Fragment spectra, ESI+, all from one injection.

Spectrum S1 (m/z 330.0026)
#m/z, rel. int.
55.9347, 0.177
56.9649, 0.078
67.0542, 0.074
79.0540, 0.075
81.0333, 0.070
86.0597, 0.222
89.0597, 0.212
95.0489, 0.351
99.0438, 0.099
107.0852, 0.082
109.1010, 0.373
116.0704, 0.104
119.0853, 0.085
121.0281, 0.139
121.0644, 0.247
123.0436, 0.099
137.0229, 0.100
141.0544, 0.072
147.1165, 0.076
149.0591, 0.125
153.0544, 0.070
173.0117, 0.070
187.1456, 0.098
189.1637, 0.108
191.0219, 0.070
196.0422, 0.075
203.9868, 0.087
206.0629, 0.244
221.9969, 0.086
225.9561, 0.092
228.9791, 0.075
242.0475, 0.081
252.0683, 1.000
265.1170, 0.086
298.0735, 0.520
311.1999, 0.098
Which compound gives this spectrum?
Fragments with one fitting formula: 123.0436 C7H7O2+, 121.0644 C8H9O+, 119.0853 C9H11+, 116.0704 C5H10NO2+, 109.1010 C8H13+, 107.0852 C8H11+, 99.0438 C5H7O2+, 95.0489 C6H7O+, 89.0597 C4H9O2+, 86.0597 C4H8NO+, 81.0333 C5H5O+, 79.0540 C6H7+, 67.0542 C5H7+. Often a marker: 89.0597 (polyethylene glycol unit); isomers are possible. Retention time: 1.4 min.

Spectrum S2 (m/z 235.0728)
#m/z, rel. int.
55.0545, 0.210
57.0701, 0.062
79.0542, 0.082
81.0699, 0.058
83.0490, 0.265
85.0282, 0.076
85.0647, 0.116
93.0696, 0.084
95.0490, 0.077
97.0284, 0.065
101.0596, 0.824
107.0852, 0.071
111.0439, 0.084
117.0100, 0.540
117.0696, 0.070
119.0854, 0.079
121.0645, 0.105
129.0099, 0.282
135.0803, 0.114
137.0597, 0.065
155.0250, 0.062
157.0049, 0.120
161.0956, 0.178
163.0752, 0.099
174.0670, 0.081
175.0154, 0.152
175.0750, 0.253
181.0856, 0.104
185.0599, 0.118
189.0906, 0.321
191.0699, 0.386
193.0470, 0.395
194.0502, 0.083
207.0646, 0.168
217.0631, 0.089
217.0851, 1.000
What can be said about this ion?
Reads as calcium adduct ion (CaC7H17NO5+). Retention time: 1.5 min.

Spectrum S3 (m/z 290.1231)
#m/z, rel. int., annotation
57.0338, 0.044, C3H5O+
75.0439, 0.126, C3H7O2+
79.0542, 0.058, C6H7+
81.0334, 0.057, C5H5O+
81.0697, 0.053, C6H9+
95.0490, 0.083, C6H7O+ (C6H13NO6 lost)
95.0854, 0.095, C7H11+ (C5H9NO7 lost)
97.0284, 0.063, C5H5O2+ (C7H15NO5 lost)
99.0437, 0.051, C5H7O2+ (C7H13NO5 lost)
107.0490, 0.040, 
121.0282, 0.660, C7H5O2+ (C5H15NO5 lost)
121.0643, 0.105, C8H9O+ (C4H11NO6 lost)
122.0320, 0.038, 
123.0441, 0.043, C7H7O2+ (C5H13NO5 lost)
123.0803, 0.065, C8H11O+ (C4H9NO6 lost)
128.1070, 0.055, C7H14NO+ (C5H6O6 lost)
135.0440, 0.055, C8H7O2+ (C4H13NO5 lost)
135.0805, 0.040, 
139.0387, 1.000, C7H7O3+ (C5H13NO4 lost)
139.0729, 0.073, 
140.0427, 0.046, 
149.0597, 0.080, C9H9O2+ (C3H11NO5 lost)
153.0550, 0.037, 
167.0177, 0.043, C4H7O7+ (C8H13N lost)
167.0697, 0.054, C9H11O3+ (C3H9NO4 lost)
176.0229, 0.039, 
177.0544, 0.060, C10H9O3+ (C2H11NO4 lost)
190.0388, 0.055, 
195.0646, 0.047, C10H11O4+ (C2H9NO3 lost)
217.0851, 0.050, 
221.0468, 0.043, 
227.0216, 0.071, 
245.0316, 0.052, 
245.0799, 0.085, 
272.0689, 0.061, 
273.0756, 0.056, 
What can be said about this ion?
Ion formula probably C12H20NO7+. Retention time: 1.6 min.

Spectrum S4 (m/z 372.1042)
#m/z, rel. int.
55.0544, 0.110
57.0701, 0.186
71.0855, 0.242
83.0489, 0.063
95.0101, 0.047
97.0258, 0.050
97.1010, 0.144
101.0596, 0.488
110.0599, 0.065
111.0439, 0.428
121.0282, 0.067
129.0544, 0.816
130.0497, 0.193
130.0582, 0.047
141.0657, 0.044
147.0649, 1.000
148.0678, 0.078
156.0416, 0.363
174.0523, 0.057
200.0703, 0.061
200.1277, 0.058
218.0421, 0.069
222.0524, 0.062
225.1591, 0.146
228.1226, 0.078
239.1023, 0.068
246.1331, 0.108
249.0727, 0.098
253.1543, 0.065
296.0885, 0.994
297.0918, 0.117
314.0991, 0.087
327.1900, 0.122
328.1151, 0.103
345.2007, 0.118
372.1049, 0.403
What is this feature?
Formula candidates: C12H23NO10P+ (86% of fragment height). Under C12H23NO10P+: fragments: 328.1151 C11H23NO8P+, 314.0991 C10H21NO8P+, 296.0885 C10H19NO7P+, 249.0727 C6H18O8P+, 246.1331 C11H20NO5+, 228.1226 C11H18NO4+, 222.0524 C7H13NO5P+, 218.0421 C4H13NO7P+, 200.1277 C10H18NO3+, 200.0703 C12H10NO2+, 174.0523 C3H13NO5P+, 156.0416 C3H11NO4P+, 147.0649 C6H11O4+, 129.0544 C6H9O3+, 121.0282 C7H5O2+, 111.0439 C6H7O2+, 101.0596 C5H9O2+, 97.1010 C7H13+, 83.0489 C5H7O+, 71.0855 C5H11+, 57.0701 C4H9+, 55.0544 C4H7+. Neutral losses: CO2 to 328.1151. Retention time: 2.1 min.

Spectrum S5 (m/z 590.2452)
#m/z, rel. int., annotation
70.0652, 0.144, C4H8N+
81.0697, 0.042, C6H9+
84.0807, 0.099, C5H10N+
99.0440, 0.054, C5H7O2+
102.0912, 1.000, C5H12NO+
109.1015, 0.038, 
121.0284, 0.132, C7H5O2+
123.1166, 0.117, C9H15+
124.0395, 0.028, 
128.1071, 0.024, 
131.0701, 0.029, 
139.0389, 0.063, C7H7O3+
150.0551, 0.096, C8H8NO2+
153.0543, 0.450, C8H9O3+
169.1337, 0.051, 
173.1170, 0.072, C9H17O3+
177.0547, 0.057, C10H9O3+
184.1693, 0.027, 
195.0650, 0.075, C10H11O4+
207.1126, 0.445, 
227.0903, 0.024, 
229.1429, 0.160, C12H21O4+
230.1463, 0.122, 
302.1959, 0.062, C15H28NO5+
393.1797, 0.030, 
467.3459, 0.026, 
Best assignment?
C26H40NO14+; most likely C13H18O7 as [2M+NH4]+. No structure assigned. This ion alone may not settle the call. Retention time: 2.8 min.

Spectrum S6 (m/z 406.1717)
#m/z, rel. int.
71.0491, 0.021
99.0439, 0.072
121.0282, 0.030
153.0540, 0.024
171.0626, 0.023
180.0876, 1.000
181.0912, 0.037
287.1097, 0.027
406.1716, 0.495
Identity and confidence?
Fragments with one fitting formula: 99.0439 C5H7O2+. Retention time: 2.9 min.

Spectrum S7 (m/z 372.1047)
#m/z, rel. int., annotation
55.0545, 0.032, 
57.0701, 0.056, C4H9+
71.0855, 0.068, C5H11+
97.1011, 0.036, 
99.0439, 0.060, C5H7O2+
101.0596, 0.126, C5H9O2+
102.0313, 0.040, 
111.0439, 0.122, C6H7O2+
121.0282, 0.038, 
123.0439, 0.021, 
129.0544, 0.201, C6H9O3+
146.0210, 1.000, C6H5NNaO2+
147.0247, 0.036, 
147.0650, 0.287, C6H11O4+
151.0386, 0.061, C8H7O3+
153.0545, 0.022, 
177.0540, 0.033, 
217.0468, 0.116, C10H10NaO4+ (C7H9NO3 lost)
221.0776, 0.022, 
249.0730, 0.395, C11H14NaO5+ (C6H5NO2 lost)
250.0765, 0.023, 
340.0779, 0.036, 
372.1046, 0.800, C17H19NNaO7+ (precursor)
Which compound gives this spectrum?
C17H19NNaO7+; most likely C17H19NO7 as [M+Na]+. No structure assigned. This ion alone may not settle the call. Retention time: 3.0 min.

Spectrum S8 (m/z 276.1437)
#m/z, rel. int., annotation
57.0337, 0.120, C3H5O+
81.0333, 0.112, C5H5O+ (C7H17NO5 lost)
81.0698, 0.313, C6H9+ (C6H13NO6 lost)
83.0489, 0.114, C5H7O+ (C7H15NO5 lost)
85.0283, 0.180, C4H5O2+ (C8H17NO4 lost)
86.0599, 0.684, 
95.0490, 0.473, C6H7O+ (C6H15NO5 lost)
97.0646, 0.182, C6H9O+ (C6H13NO5 lost)
99.0802, 0.261, C6H11O+ (C6H11NO5 lost)
107.0489, 0.113, C7H7O+ (C5H15NO5 lost)
109.0282, 0.107, C6H5O2+ (C6H17NO4 lost)
113.0594, 0.164, C6H9O2+ (C6H13NO4 lost)
116.1069, 0.117, 
121.0282, 0.840, C7H5O2+ (C5H17NO4 lost)
121.0646, 0.332, C8H9O+ (C4H13NO5 lost)
123.0439, 0.107, C7H7O2+ (C5H15NO4 lost)
123.1166, 0.181, C9H15+ (C3H7NO6 lost)
125.0595, 0.526, C7H9O2+ (C5H13NO4 lost)
135.0801, 0.117, C9H11O+ (C3H11NO5 lost)
139.0389, 0.202, C7H7O3+ (C5H15NO3 lost)
139.0750, 0.195, C8H11O2+ (C4H11NO4 lost)
143.0701, 0.340, C7H11O3+ (C5H11NO3 lost)
153.0544, 1.000, 
155.0700, 0.518, C8H11O3+ (C4H11NO3 lost)
169.0491, 0.179, 
177.0544, 0.212, C10H9O3+ (C2H13NO3 lost)
181.0857, 0.920, C10H13O3+ (C2H9NO3 lost)
183.1013, 0.130, C10H15O3+ (C2H7NO3 lost)
199.0965, 0.262, C10H15O4+ (C2H7NO2 lost)
203.0695, 0.136, 
216.1226, 0.464, C10H18NO4+ (C2H4O2 lost)
231.0646, 0.273, 
233.0806, 0.181, 
257.0804, 0.303, 
258.0851, 0.120, 
259.0597, 0.438, 
Best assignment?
Ion formula probably C12H22NO6+. This ion alone may not settle the call. Retention time: 3.0 min.

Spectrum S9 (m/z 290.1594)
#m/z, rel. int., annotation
57.0336, 0.041, C3H5O+
81.0698, 0.173, C6H9+
85.0283, 0.087, C4H5O2+
85.0647, 0.026, 
95.0489, 0.028, 
97.0283, 0.033, 
97.0647, 0.031, 
99.0439, 0.061, C5H7O2+ (C8H17NO4 lost)
99.0803, 0.338, C6H11O+ (C7H13NO5 lost)
102.0912, 0.033, 
109.0282, 0.057, C6H5O2+ (C7H19NO4 lost)
111.0439, 0.026, 
121.0282, 0.489, C7H5O2+ (C6H19NO4 lost)
123.0438, 0.050, C7H7O2+ (C6H17NO4 lost)
123.1165, 0.039, 
125.0595, 0.061, C7H9O2+ (C6H15NO4 lost)
131.0701, 0.068, C6H11O3+ (C7H13NO3 lost)
135.0438, 0.036, 
139.0389, 0.045, C7H7O3+ (C6H17NO3 lost)
143.0939, 0.043, 
147.0800, 0.027, 
149.0594, 0.035, 
151.0388, 0.049, C8H7O3+ (C5H17NO3 lost)
151.0727, 0.033, 
153.0543, 1.000, C8H9O3+ (C5H15NO3 lost)
154.0578, 0.041, 
165.0896, 0.050, 
167.0699, 0.027, 
177.0543, 0.163, C10H9O3+ (C3H15NO3 lost)
181.0856, 0.049, C10H13O3+ (C3H11NO3 lost)
183.0651, 0.028, 
183.1012, 0.057, C10H15O3+ (C3H9NO3 lost)
195.0649, 0.059, C10H11O4+ (C3H13NO2 lost)
195.0983, 0.026, 
202.1065, 0.031, 
250.1537, 0.031, 
Which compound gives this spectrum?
Ion formula probably C13H24NO6+. Retention time: 3.1 min.

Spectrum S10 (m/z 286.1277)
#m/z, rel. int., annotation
71.0490, 0.206, C4H7O+
83.0490, 0.208, C5H7O+
85.0646, 0.158, C5H9O+
93.0697, 0.182, C7H9+ (C6H11NO6 lost)
99.0439, 1.000, C5H7O2+ (C8H13NO4 lost)
107.0490, 0.217, C7H7O+ (C6H13NO5 lost)
113.0595, 0.821, C6H9O2+ (C7H11NO4 lost)
117.0696, 0.842, C9H9+ (C4H11NO6 lost)
118.0732, 0.146, 
121.0282, 0.298, C7H5O2+ (C6H15NO4 lost)
121.0646, 0.273, C8H9O+ (C5H11NO5 lost)
131.0159, 0.136, 
135.0802, 0.489, C9H11O+ (C4H9NO5 lost)
139.0388, 0.671, C7H7O3+ (C6H13NO3 lost)
139.0750, 0.201, C8H11O2+ (C5H9NO4 lost)
141.0544, 0.166, C7H9O3+ (C6H11NO3 lost)
145.0645, 0.213, C10H9O+ (C3H11NO5 lost)
159.0108, 0.233, 
163.0750, 0.719, C10H11O2+ (C3H9NO4 lost)
167.0699, 0.143, C9H11O3+ (C4H9NO3 lost)
169.0858, 0.211, C9H13O3+ (C4H7NO3 lost)
177.0544, 0.196, C10H9O3+ (C3H11NO3 lost)
179.0338, 0.143, 
181.0856, 0.282, C10H13O3+ (C3H7NO3 lost)
183.0649, 0.647, C9H11O4+ (C4H9NO2 lost)
191.1068, 0.134, C12H15O2+ (CH5NO4 lost)
195.0649, 0.307, C10H11O4+ (C3H9NO2 lost)
197.0803, 0.248, C10H13O4+ (C3H7NO2 lost)
205.0856, 0.993, C12H13O3+ (CH7NO3 lost)
207.1013, 0.272, C12H15O3+ (CH5NO3 lost)
219.1010, 0.140, 
225.1115, 0.277, C12H17O4+ (CH3NO2 lost)
233.0803, 0.347, C13H13O4+ (2 H2O + NH3 lost)
237.1116, 0.628, 
238.1150, 0.147, 
251.0910, 0.621, C13H15O5+ (H2O + NH3 lost)
Identity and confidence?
Ion formula probably C13H20NO6+. Retention time: 3.2 min.
Structure candidates for C13H16O6 [M+NH4]+, most likely first: COc1cc(O)c2c(c1C)C(C)C(O)(CO)OC2=O 14% | Clearanol F, COc1cc(O)c2c(c1C)C(C)(O)C(CO)OC2=O 4% | none of these 82%

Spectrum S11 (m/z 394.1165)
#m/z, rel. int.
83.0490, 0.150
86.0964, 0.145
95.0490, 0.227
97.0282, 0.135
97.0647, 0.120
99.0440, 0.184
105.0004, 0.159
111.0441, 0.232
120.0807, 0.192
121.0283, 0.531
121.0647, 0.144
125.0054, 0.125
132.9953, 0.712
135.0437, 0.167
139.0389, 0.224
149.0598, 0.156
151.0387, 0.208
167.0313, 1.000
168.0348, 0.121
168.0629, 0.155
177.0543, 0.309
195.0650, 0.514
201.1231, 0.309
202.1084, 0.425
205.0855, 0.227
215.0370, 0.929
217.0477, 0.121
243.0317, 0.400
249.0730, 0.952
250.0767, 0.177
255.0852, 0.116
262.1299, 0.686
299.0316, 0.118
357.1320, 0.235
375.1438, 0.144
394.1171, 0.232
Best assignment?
Fragments with one fitting formula: 139.0389 C7H7O3+, 121.0647 C8H9O+, 120.0807 C8H10N+, 111.0441 C6H7O2+, 99.0440 C5H7O2+, 97.0647 C6H9O+, 97.0282 C5H5O2+, 95.0490 C6H7O+, 86.0964 C5H12N+, 83.0490 C5H7O+. Often a marker: 120.0807 (phenylalanine immonium); isomers are possible. Retention time: 3.2 min.

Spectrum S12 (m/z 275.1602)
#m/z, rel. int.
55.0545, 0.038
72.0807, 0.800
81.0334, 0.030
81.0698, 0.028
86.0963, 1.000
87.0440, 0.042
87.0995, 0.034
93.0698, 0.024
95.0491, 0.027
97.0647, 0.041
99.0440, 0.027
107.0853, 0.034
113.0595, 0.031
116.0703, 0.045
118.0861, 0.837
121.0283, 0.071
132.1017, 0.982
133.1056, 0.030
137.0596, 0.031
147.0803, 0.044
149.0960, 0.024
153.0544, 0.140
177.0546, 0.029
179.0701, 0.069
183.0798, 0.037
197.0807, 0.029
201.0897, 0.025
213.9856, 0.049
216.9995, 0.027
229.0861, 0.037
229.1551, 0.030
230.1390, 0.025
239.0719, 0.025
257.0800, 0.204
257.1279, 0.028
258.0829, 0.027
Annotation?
Formula candidates: C12H23N2O5+ (78% of fragment height). If right, neutral C12H22N2O5, [M+H]+. Under C12H23N2O5+: fragments: 179.0701 C10H11O3+, 147.0803 C10H11O+, 132.1017 C6H14NO2+, 121.0283 C7H5O2+, 118.0861 C5H12NO2+, 116.0703 C5H10NO2+, 97.0647 C6H9O+, 87.0440 C4H7O2+, 86.0963 C5H12N+, 72.0807 C4H10N+. Neutral losses: C8H13NO5 to 72.0807. Retention time: 3.3 min.

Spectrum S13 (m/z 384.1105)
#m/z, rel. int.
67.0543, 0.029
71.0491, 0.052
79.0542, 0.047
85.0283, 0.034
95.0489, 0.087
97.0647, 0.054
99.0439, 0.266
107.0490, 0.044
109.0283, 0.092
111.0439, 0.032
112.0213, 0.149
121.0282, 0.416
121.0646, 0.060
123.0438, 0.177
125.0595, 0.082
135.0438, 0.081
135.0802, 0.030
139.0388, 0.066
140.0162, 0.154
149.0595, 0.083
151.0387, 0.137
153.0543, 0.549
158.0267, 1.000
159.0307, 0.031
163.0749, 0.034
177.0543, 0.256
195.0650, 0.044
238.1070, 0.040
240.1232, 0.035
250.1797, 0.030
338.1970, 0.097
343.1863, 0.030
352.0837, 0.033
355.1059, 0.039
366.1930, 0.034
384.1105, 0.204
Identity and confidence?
Formula candidates: C17H22NO7S+ (96% of fragment height). Under C17H22NO7S+: fragments: 238.1070 C12H16NO4+, 195.0650 C10H11O4+, 177.0543 C10H9O3+, 158.0267 C6H8NO2S+, 153.0543 C8H9O3+, 151.0387 C8H7O3+, 149.0595 C9H9O2+, 140.0162 C6H6NOS+, 139.0388 C7H7O3+, 135.0438 C8H7O2+, 125.0595 C7H9O2+, 123.0438 C7H7O2+, 121.0646 C8H9O+, 121.0282 C7H5O2+, 112.0213 C5H6NS+, 109.0283 C6H5O2+, 107.0490 C7H7O+, 99.0439 C5H7O2+, 97.0647 C6H9O+, 95.0489 C6H7O+, 79.0542 C6H7+, 71.0491 C4H7O+. Retention time: 3.3 min.

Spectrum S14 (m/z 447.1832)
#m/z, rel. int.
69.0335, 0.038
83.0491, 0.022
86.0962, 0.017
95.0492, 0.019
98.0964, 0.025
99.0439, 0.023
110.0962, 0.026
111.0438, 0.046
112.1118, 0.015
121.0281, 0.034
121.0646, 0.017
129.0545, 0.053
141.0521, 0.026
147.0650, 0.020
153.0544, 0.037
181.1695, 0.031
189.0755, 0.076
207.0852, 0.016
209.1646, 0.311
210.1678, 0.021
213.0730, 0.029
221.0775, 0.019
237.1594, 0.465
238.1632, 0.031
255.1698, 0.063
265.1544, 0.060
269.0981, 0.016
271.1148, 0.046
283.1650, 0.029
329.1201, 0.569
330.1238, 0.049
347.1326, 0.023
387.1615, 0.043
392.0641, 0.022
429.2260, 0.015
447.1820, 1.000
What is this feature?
Composition C18H32NaO11+; not identified further. This ion alone may not settle the call. Retention time: 3.5 min.

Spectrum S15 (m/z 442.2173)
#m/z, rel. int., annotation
86.0963, 0.372, C5H12N+
95.0490, 0.084, C6H7O+
99.0439, 0.146, C5H7O2+
111.0440, 0.121, C6H7O2+
121.0283, 0.351, C7H5O2+
121.0646, 0.080, C8H9O+
132.1016, 0.099, C6H14NO2+
135.0439, 0.088, C8H7O2+
136.0755, 0.211, C8H10NO+
144.1018, 0.076, C7H14NO2+
153.0544, 0.115, C8H9O3+
154.0860, 0.185, C8H12NO2+
166.0859, 0.096, C9H12NO2+
168.1379, 0.078, C10H18NO+
177.0544, 0.140, C10H9O3+
189.0755, 0.143, C8H13O5+
195.0648, 0.078, C10H11O4+
207.0863, 0.084, C8H15O6+
212.0914, 0.103, C10H14NO4+
217.0468, 0.088, 
224.0913, 0.104, C11H14NO4+
241.1178, 0.078, C11H17N2O4+
249.0734, 0.083, 
249.1599, 0.081, C14H21N2O2+ (C6H11NO6 lost)
252.0867, 0.104, C12H14NO5+ (C8H18N2O3 lost)
266.1020, 0.783, C13H16NO5+ (C7H16N2O3 lost)
267.1337, 0.129, C13H19N2O4+ (C7H13NO4 lost)
283.1284, 0.776, C13H19N2O5+ (C7H13NO3 lost)
295.1292, 0.106, C14H19N2O5+ (C6H13NO3 lost)
341.1699, 0.336, C16H25N2O6+ (C4H7NO2 lost)
365.1692, 0.090, C18H25N2O6+ (C2H7NO2 lost)
383.1806, 1.000, C18H27N2O7+ (C2H5NO lost)
384.1834, 0.122, 
411.1027, 0.110, 
424.2024, 0.087, 
425.1900, 0.110, C20H29N2O8+ (NH3 lost)
Best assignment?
C20H32N3O8+; most likely C20H31N3O8 as [M+H]+. No structure assigned. Retention time: 3.5 min.

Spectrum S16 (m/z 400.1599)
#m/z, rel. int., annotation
79.0541, 0.157, C6H7+
81.0334, 0.033, 
81.0697, 0.056, C6H9+
83.0490, 0.090, C5H7O+
86.0962, 0.047, C5H12N+
93.0697, 0.047, C7H9+
95.0490, 0.116, C6H7O+
95.0855, 0.052, C7H11+
99.0438, 0.057, C5H7O2+
105.0700, 0.033, 
107.0490, 0.330, C7H7O+
107.0854, 0.044, C8H11+
109.0284, 0.038, 
111.0439, 0.112, C6H7O2+
119.0855, 0.037, 
121.0282, 1.000, C7H5O2+
121.0646, 0.071, C8H9O+
121.1010, 0.035, 
122.0315, 0.050, 
135.0439, 0.487, C8H7O2+
137.0232, 0.035, 
139.0388, 0.151, C7H7O3+
149.0596, 0.060, C9H9O2+
153.0544, 0.278, C8H9O3+
167.0700, 0.099, C9H11O3+
177.0543, 0.196, C10H9O3+
195.0650, 0.181, C10H11O4+
198.1127, 0.036, 
213.0751, 0.034, 
240.1226, 0.196, C12H18NO4+ (C6H8O5 lost)
241.1252, 0.035, 
335.1964, 0.068, 
339.1903, 0.042, 
357.2014, 0.064, 
381.2011, 0.077, 
383.2568, 0.039, 
Annotation?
Ion formula probably C18H26NO9+. Retention time: 3.7 min.

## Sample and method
Sample origin: Alternaria
MS platform: Q Exactive
Preparation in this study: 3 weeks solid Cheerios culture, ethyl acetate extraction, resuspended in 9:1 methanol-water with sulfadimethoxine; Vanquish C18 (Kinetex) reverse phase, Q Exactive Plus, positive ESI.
Time: 3 weeks
Material: fungal culture extract
Method: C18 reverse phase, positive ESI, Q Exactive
Extract: ethyl acetate
Data set: Chemical and Genetic Fungal Diversity
